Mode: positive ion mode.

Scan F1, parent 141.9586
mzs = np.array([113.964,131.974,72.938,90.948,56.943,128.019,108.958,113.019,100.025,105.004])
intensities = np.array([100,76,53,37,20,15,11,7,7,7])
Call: Probably not a sample metabolite as such: iron adduct ion, FeC3H4NO2+. Confidence 0.93. It comes off at 17.0 min.

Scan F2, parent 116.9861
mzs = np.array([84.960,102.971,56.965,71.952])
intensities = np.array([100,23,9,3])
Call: Reads as inorganic or metal-containing ion. Confidence 0.80. It comes off at 17.0 min.

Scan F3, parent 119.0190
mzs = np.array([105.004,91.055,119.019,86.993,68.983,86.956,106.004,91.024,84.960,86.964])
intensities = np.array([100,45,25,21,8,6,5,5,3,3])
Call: Probably not a sample metabolite as such: magnesium adduct ion, MgC2H7O4+. Confidence 0.97. It comes off at 17.0 min.

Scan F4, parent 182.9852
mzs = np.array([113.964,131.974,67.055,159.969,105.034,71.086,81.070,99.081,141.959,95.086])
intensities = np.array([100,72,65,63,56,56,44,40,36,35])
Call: Probably not a sample metabolite as such: iron adduct ion, FeC5H7N2O2+. A better scan would help confirm this. Confidence 0.91. It comes off at 17.0 min.

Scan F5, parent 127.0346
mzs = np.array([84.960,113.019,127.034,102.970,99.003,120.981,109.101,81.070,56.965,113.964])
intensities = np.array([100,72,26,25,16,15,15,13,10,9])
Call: Losses from the precursor: C2H4 to 99.003. It comes off at 17.0 min.

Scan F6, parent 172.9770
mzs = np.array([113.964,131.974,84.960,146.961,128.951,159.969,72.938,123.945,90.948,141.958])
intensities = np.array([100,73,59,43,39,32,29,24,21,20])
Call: Reads as inorganic or metal-containing ion. Confidence 0.80. It comes off at 17.0 min.

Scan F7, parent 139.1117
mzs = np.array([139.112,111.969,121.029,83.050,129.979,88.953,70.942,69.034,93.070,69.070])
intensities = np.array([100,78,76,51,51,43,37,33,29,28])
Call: The ion is C9H15O+. It comes off at 17.0 min.

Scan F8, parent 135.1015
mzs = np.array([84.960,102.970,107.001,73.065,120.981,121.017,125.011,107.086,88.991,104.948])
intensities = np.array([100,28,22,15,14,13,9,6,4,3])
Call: The ion is C6H15O3+. Much of the strong signal is not assigned to this ion. It comes off at 17.0 min.

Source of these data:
Organism or sample type: Pavona decussata
MS platform: ThermoTM Q-ExactiveTM mass spectrometer
Preparation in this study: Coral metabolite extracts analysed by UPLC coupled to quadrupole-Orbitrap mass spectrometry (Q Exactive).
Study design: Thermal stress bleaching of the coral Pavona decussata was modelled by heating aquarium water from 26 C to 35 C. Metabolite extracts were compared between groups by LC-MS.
Sample metadata: material: coral
Project: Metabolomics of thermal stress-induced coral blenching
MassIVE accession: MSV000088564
